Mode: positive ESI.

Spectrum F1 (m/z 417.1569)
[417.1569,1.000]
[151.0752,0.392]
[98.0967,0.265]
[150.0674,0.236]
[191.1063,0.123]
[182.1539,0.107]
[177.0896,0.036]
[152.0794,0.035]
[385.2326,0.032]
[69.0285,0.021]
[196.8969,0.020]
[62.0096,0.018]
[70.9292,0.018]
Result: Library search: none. No formula scored well. Fragments with one fitting formula: 98.0967 C6H12N+. It comes off at 611 s.

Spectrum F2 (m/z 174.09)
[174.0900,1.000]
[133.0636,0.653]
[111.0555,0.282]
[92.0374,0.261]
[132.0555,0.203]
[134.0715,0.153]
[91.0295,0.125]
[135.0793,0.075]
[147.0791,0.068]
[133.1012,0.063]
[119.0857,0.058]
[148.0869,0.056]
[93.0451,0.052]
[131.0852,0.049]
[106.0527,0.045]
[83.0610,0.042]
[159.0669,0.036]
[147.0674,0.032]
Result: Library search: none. No formula scored well. Fragments with one fitting formula: 159.0669 C8H7N4+, 134.0715 C7H8N3+, 132.0555 C7H6N3+, 131.0852 C10H11+, 119.0857 C9H11+. It comes off at 612 s.

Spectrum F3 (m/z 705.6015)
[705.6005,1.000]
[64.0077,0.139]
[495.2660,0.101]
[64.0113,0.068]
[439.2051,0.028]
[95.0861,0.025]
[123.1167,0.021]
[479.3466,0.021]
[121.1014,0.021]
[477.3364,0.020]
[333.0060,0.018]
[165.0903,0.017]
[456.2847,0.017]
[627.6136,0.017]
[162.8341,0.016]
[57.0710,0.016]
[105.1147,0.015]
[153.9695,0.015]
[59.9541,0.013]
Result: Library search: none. No formula scored well. Fragments with one fitting formula: 123.1167 C9H15+, 95.0861 C7H11+. It comes off at 612 s.

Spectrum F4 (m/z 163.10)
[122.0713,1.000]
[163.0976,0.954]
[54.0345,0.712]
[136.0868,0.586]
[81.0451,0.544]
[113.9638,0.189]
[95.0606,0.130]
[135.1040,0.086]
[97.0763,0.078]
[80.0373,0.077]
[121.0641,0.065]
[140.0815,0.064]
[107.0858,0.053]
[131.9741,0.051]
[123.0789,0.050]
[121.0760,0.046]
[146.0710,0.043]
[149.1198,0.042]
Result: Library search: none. No formula scored well. Fragments with one fitting formula: 107.0858 C8H11+, 95.0606 C5H7N2+, 81.0451 C4H5N2+, 54.0345 C3H4N+. It comes off at 613 s.

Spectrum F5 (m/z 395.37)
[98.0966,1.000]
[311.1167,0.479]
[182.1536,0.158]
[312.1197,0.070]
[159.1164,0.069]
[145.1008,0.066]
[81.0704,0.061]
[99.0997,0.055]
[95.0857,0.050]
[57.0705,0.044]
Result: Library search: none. No formula scored well. Fragments with one fitting formula: 145.1008 C11H13+, 98.0966 C6H12N+, 81.0704 C6H9+. It comes off at 613 s.

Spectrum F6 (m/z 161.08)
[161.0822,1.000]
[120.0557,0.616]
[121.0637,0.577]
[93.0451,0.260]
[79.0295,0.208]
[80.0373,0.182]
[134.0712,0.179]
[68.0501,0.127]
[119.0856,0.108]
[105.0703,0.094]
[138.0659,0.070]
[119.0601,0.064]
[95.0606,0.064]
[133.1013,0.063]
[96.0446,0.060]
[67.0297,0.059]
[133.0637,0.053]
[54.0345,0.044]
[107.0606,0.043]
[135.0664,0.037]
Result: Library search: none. No formula scored well. Fragments with one fitting formula: 119.0601 C7H7N2+, 107.0606 C6H7N2+, 96.0446 C5H6NO+, 95.0606 C5H7N2+, 93.0451 C5H5N2+, 79.0295 C4H3N2+, 68.0501 C4H6N+, 67.0297 C3H3N2+, 54.0345 C3H4N+. It comes off at 613 s.

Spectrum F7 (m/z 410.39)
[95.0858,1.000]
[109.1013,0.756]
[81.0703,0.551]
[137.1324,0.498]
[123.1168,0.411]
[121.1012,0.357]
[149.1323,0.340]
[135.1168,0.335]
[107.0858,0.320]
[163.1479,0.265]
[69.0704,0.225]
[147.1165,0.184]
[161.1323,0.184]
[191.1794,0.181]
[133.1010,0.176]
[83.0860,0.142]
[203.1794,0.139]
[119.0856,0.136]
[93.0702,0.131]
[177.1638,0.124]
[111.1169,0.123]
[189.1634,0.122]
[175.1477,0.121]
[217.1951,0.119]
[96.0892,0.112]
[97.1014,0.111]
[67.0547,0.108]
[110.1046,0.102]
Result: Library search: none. No formula scored well. Fragments with one fitting formula: 163.1479 C12H19+, 161.1323 C12H17+, 149.1323 C11H17+, 147.1165 C11H15+, 137.1324 C10H17+, 135.1168 C10H15+, 123.1168 C9H15+, 119.0856 C9H11+, 111.1169 C8H15+, 109.1013 C8H13+, 107.0858 C8H11+, 97.1014 C7H13+, 95.0858 C7H11+, 93.0702 C7H9+, 83.0860 C6H11+, 81.0703 C6H9+, 69.0704 C5H9+, 67.0547 C5H7+. It comes off at 615 s.

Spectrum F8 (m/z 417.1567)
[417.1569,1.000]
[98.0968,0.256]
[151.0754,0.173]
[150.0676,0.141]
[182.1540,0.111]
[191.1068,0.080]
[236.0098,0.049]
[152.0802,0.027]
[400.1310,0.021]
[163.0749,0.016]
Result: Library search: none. No formula scored well. Fragments with one fitting formula: 98.0968 C6H12N+. It comes off at 615 s.

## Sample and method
Species: Euphorbiaceae
Acquired on: Q-Exactive Plus
Preparation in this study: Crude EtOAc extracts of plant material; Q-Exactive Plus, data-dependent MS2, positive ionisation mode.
Material: plant crude extract
Setting: New Caledonia
Extract: ethyl acetate
Method: Q-Exactive Plus, ddMS2, positive mode
Dataset: New Caledonian Euphorbiaceae part1
Tags: euphorbiaceae, new-caledonia
